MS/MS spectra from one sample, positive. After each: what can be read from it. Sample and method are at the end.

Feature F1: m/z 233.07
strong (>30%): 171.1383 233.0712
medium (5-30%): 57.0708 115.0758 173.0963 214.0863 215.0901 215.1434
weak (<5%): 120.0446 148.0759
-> Fragments with one fitting formula: 115.0758 C6H11O2+. Observed at 37.1 min.

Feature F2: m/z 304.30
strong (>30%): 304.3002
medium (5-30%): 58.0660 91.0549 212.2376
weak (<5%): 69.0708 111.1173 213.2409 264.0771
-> Fragments with one fitting formula: 111.1173 C8H15+, 91.0549 C7H7+. Possible markers: 91.0549 (benzyl or tropylium). Observed at 37.2 min.

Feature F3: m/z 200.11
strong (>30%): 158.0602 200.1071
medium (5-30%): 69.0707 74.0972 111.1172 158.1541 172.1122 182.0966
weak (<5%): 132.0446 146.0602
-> Fragments with one fitting formula: 111.1172 C8H15+. Observed at 37.2 min.

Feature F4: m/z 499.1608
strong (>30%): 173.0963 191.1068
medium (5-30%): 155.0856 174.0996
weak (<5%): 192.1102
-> Fragments with one fitting formula: 155.0856 C12H11+. Observed at 37.2 min.

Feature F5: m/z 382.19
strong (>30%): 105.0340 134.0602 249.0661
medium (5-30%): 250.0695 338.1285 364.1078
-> Unassigned. Observed at 37.3 min.

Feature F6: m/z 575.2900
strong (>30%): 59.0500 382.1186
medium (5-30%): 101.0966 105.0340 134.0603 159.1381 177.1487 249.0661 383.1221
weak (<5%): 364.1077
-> Fragments with one fitting formula: 159.1381 C9H19O2+, 101.0966 C6H13O+. Observed at 37.3 min.

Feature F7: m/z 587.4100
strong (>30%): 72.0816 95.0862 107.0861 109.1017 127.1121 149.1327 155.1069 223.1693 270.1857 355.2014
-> Fragments with one fitting formula: 155.1069 C9H15O2+, 149.1327 C11H17+, 127.1121 C8H15O+, 109.1017 C8H13+, 107.0861 C8H11+. Observed at 37.3 min.

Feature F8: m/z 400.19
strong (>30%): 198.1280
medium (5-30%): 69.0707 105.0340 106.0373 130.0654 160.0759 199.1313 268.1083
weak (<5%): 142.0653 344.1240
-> Fragments with one fitting formula: 130.0654 C9H8N+. Possible markers: 130.0654 (indole methylene). Observed at 37.4 min.

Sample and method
Species: Aspergillus terreus
Mass spectrometer: Q Exactive
Title: FAC-MS A terreus
Repository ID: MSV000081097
